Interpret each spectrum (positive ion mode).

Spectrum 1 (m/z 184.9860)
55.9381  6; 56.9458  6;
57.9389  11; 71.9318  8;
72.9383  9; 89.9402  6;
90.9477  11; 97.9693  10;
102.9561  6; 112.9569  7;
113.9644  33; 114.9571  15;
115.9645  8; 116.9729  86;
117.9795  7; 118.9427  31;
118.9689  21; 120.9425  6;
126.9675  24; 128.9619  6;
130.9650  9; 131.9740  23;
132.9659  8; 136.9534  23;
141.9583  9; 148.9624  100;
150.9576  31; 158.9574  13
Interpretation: Reads as inorganic or metal-containing ion. (p = 0.80). It comes off at 13.3 min.

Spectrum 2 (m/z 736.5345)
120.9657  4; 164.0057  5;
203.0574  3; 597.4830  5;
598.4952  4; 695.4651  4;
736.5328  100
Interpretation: The ion is C40H75NNaO9+. Another ion of the same compound would help confirm this. It comes off at 10.0 min.

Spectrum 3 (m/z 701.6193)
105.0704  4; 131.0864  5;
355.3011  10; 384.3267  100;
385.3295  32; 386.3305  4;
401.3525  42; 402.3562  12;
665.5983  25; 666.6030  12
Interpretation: Best ion formula, uncertain: C44H81N2O4+. Likely class: Fatty Acyls. (p = 0.67). It comes off at 9.6 min.
Structure candidates for C44H80N2O4 [M+H]+, most likely first: CCCCCCC(O)CCCCCCCCCCC(=O)NCc1cccc(CNC(=O)CCCCCCCCCCC(O)CCCCCC)c1 (0.28); CCCCCCC(O)CCCCCCCCCCC(=O)NCc1ccc(CNC(=O)CCCCCCCCCCC(O)CCCCCC)cc1 (0.17); CCCCCCCC(O)CCCCCCCCCC(=O)NCc1cccc(CNC(=O)CCCCCCCCCC(O)CCCCCCC)c1 (0.03); other (0.52)
Peak assignments: m/z 665.5983 C44H77N2O2+ loss of 2 H2O; m/z 401.3525 C26H45N2O+; m/z 384.3267 C26H42NO+; m/z 355.3011 C25H39O+; m/z 131.0864 C10H11+; m/z 105.0704 C8H9+

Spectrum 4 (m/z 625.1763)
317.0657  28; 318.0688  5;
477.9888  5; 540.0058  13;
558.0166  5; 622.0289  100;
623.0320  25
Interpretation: The ion is C28H33O16+. Some main peaks are unassigned, so the spectrum may be mixed. It comes off at 4.0 min.

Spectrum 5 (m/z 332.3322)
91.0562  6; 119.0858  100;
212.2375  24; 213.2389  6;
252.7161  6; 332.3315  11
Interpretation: [M]+ of C23H42N; probably dodecyl-[(4-ethylphenyl)methyl]-dimethylazanium, CCCCCCCCCCCC[N+](C)(C)Cc1ccc(CC)cc1 or a near isomer. Likely class: Benzene and substituted derivatives. (p = 0.72). It comes off at 7.3 min.
Structure candidates for C23H42N [M]+, most likely first: dodecyl-[(4-ethylphenyl)methyl]-dimethylazanium, CCCCCCCCCCCC[N+](C)(C)Cc1ccc(CC)cc1 (0.72); other (0.28)
Peak assignments: m/z 332.3315 C23H42N+ (precursor); m/z 212.2375 C14H30N+ loss of C9H12; m/z 119.0858 C9H11+

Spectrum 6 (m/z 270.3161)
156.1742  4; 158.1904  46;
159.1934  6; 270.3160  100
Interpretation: Likely Dimethyldioctylammonium, CCCCCCCC[N+](C)(C)CCCCCCCC (C18H40N, [M]+). Likely class: Organonitrogen compounds. (p = 0.83). It comes off at 6.7 min.
Structure candidates for C18H40N [M]+, most likely first: Dimethyldioctylammonium, CCCCCCCC[N+](C)(C)CCCCCCCC (0.83); other (0.17)
Peak assignments: m/z 270.3160 C18H40N+ (precursor); m/z 158.1904 C10H24N+ loss of C8H16; m/z 156.1742 C10H22N+ loss of C8H18

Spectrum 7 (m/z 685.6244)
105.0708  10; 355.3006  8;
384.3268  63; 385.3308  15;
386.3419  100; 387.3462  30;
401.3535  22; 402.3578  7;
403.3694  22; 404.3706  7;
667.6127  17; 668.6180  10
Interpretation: Best ion formula, uncertain: C44H81N2O3+. (p = 0.59). It comes off at 11.1 min.
Structure candidates for C44H80N2O3 [M+H]+, most likely first: CCCCCCCCCCCCCCCCCC(=O)NCc1cccc(CNC(=O)CCCCCCCCCCC(O)CCCCCC)c1 (0.26); other (0.74)
Peak assignments: m/z 667.6127 C44H79N2O2+ loss of H2O; m/z 403.3694 C26H47N2O+; m/z 401.3535 C26H45N2O+; m/z 386.3419 C26H44NO+; m/z 384.3268 C26H42NO+; m/z 355.3006 C25H39O+; m/z 105.0708 C8H9+

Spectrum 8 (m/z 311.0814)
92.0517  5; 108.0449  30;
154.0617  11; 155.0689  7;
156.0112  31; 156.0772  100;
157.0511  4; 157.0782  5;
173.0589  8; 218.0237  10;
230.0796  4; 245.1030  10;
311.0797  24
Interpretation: Likely Sulfadimethoxine, COc1cc(NS(=O)(=O)c2ccc(N)cc2)nc(OC)n1 (C12H14N4O4S, [M+H]+). Likely class: Benzene and substituted derivatives. (p = 0.78). It comes off at 4.3 min.
Structure candidates for C12H14N4O4S [M+H]+, most likely first: Sulfadimethoxine, COc1cc(NS(=O)(=O)c2ccc(N)cc2)nc(OC)n1 (0.78); sulphamoprine, COc1cc(OC)nc(NS(=O)(=O)c2ccc(N)cc2)n1 (0.09); Sulfadoxine, COc1ncnc(NS(=O)(=O)c2ccc(N)cc2)c1OC (0.05); other (0.08)
Peak assignments: m/z 311.0797 C12H15N4O4S+ (precursor); m/z 245.1030 C12H13N4O2+ loss of H2O2S; m/z 218.0237 C6H8N3O4S+ (piece *S(=O)(=O)Nc1cc(OC)nc(OC)n1); m/z 157.0511 C8H5N4+ loss of C4H10O4S; m/z 156.0772 C6H10N3O2+ (piece *Nc1cc(OC)nc(OC)n1); m/z 156.0112 C6H6NO2S+ (piece *S(=O)(=O)c1ccc(N)cc1); m/z 154.0617 C6H8N3O2+ (piece *Nc1cc(OC)nc(OC)n1); m/z 108.0449 C6H6NO+

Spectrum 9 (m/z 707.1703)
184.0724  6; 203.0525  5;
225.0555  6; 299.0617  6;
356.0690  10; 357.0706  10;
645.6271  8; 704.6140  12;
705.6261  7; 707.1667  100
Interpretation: Reads as siloxane background ion. This scan alone may not settle the call. (p = 0.93). It comes off at 10.0 min.

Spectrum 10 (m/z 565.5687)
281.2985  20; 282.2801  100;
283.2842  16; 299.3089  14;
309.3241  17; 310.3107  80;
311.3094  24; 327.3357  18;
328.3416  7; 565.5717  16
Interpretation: Best ion formula, uncertain: C36H73N2O2+. The call may need more than this one scan. (p = 0.70). It comes off at 9.2 min.
Structure candidates for C36H72N2O2 [M+H]+, most likely first: N-[2-(hexadecanoylamino)ethyl]octadecanamide, CCCCCCCCCCCCCCCCCC(=O)NCCNC(=O)CCCCCCCCCCCCCCC (0.10); CCCCCCCCCCCCCCCC(=O)NCCN(CC)C(=O)CCCCCCCCCCCCCCC (in silico) (0.04); other (0.86)
Peak assignments: m/z 565.5717 C36H73N2O2+ (precursor); m/z 327.3357 C20H43N2O+; m/z 310.3107 C20H40NO+; m/z 282.2801 C18H36NO+

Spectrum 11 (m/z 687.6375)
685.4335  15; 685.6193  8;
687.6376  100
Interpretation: The ion is C42H84N2NaO3+. Another ion of the same compound would help confirm this. It comes off at 11.3 min.

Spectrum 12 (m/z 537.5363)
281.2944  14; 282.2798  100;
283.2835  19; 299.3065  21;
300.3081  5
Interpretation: Tentatively N-[2-(hexadecanoylamino)ethyl]hexadecanamide, CCCCCCCCCCCCCCCC(=O)NCCNC(=O)CCCCCCCCCCCCCCC or a related isomer (C34H68N2O2, [M+H]+). Likely class: Fatty Acyls. (p = 0.68). It comes off at 12.0 min.
Structure candidates for C34H68N2O2 [M+H]+, most likely first: N-[2-(hexadecanoylamino)ethyl]hexadecanamide, CCCCCCCCCCCCCCCC(=O)NCCNC(=O)CCCCCCCCCCCCCCC (0.68); other (0.32)
Peak assignments: m/z 299.3065 C18H39N2O+; m/z 282.2798 C18H36NO+; m/z 281.2944 C18H37N2+

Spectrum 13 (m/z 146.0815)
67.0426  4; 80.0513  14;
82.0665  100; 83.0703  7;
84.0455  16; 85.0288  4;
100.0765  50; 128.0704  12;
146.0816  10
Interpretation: The ion is C6H12NO3+. This scan alone may not settle the call. It comes off at 0.3 min.

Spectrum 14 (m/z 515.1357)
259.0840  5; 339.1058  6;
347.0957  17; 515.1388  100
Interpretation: Best ion formula, uncertain: C20H28NaO14+. (p = 0.64). It comes off at 0.6 min.
Peak assignments: m/z 515.1388 C20H28NaO14+ (precursor); m/z 339.1058 C14H20NaO8+ loss of C6H8O6

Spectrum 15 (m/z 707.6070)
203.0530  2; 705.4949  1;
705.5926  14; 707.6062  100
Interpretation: Best ion formula, uncertain: C44H84ClN2S+. This scan alone may not settle the call. It comes off at 11.1 min.

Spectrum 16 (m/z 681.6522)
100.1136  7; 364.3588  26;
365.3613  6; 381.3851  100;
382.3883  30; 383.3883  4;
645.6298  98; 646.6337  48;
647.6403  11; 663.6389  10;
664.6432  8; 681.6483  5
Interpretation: Tentatively CCCCCCC(O)CCCCCCCCCCC(=O)NCCCCCCNC(=O)CCCCCCCCCCC(O)CCCCCC or a related isomer (C42H84N2O4, [M+H]+). Likely class: Fatty Acyls. (p = 0.51). It comes off at 9.6 min.
Structure candidates for C42H84N2O4 [M+H]+, most likely first: CCCCCCC(O)CCCCCCCCCCC(=O)NCCCCCCNC(=O)CCCCCCCCCCC(O)CCCCCC (0.51); CCCCCCCCC(O)CCCCCCCCC(=O)NCCCCCCNC(=O)CCCCCCCCC(O)CCCCCCCC (0.04); other (0.45)
Peak assignments: m/z 681.6483 C42H85N2O4+ (precursor); m/z 663.6389 C42H83N2O3+ loss of H2O; m/z 645.6298 C42H81N2O2+ loss of 2 H2O; m/z 381.3851 C24H49N2O+; m/z 364.3588 C24H46NO+

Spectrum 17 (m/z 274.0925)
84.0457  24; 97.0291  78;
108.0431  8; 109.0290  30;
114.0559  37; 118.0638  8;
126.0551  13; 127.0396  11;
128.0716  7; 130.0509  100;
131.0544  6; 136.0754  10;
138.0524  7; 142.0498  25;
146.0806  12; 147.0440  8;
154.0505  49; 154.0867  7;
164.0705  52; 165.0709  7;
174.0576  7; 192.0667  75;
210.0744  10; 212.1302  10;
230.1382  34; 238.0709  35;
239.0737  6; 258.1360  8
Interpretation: Ion C11H16NO7+, likely [M+H]+ of C11H15NO7; structure open. Likely class: Carboxylic acids and derivatives. (p = 0.74). It comes off at 0.4 min.
Structure candidates for C11H17NO8 [M+H-H2O]+, most likely first: O=C(O)C1CCC(=O)N1CC1(O)OCC(O)C(O)C1O (0.08); N-Fructosyl pyroglutamate, O=C(O)C1CCC(=O)N1CC1(O)OC(CO)C(O)C1O (0.07); other (0.85)
Peak assignments: m/z 238.0709 C11H12NO5+ loss of 2 H2O; m/z 192.0667 C10H10NO3+ loss of CH6O4; m/z 164.0705 C9H10NO2+ loss of C2H6O5; m/z 154.0867 C8H12NO2+ loss of C3H4O5; m/z 154.0505 C7H8NO3+ loss of C4H8O4; m/z 147.0440 C9H7O2+ loss of C2H9NO5; m/z 146.0806 C6H12NO3+ loss of C5H4O4; m/z 142.0498 C6H8NO3+ loss of C5H8O4; m/z 136.0754 C8H10NO+ loss of C3H6O6; m/z 128.0716 C6H10NO2+ loss of C5H6O5; m/z 127.0396 C6H7O3+ loss of C5H9NO4; m/z 126.0551 C6H8NO2+ loss of C5H8O5; m/z 114.0559 C5H8NO2+ loss of C6H8O5; m/z 109.0290 C6H5O2+ loss of C5H11NO5; m/z 97.0291 C5H5O2+ loss of C6H11NO5

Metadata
Source given for the study: food metagenome
Instrument: maXis
This injection: material: beverage; food category: beverage_nonalcoholic; method: C18 reverse phase UHPLC, ESI positive, Bruker maXis impact HD; setting: liquid; extract: ethanol-water (9:1)
Study: GFOP - Food - Beverage - Data set 1
